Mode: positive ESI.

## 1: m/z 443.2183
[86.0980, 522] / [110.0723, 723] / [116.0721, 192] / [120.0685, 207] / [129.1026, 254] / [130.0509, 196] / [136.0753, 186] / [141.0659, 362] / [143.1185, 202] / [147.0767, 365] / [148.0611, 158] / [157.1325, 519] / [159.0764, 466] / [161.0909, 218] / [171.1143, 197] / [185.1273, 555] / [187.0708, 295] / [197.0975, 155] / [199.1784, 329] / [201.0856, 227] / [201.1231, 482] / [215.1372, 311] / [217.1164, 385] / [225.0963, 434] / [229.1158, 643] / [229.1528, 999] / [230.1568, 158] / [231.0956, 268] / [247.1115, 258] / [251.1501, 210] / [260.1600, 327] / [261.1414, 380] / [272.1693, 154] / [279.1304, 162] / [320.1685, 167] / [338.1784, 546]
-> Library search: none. No confident formula. Low-mass fragments fit 161.0909 C6H13N2O3+, 143.1185 C7H15N2O+, 129.1026 C6H13N2O+. tR 3.0 min.

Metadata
Source: Mus musculus
Instrument: maXis 4G
Sample: extract: methanol-water (7:3); material: duodenum; treatment: vehicle
Project: Bile acids gavage experiment
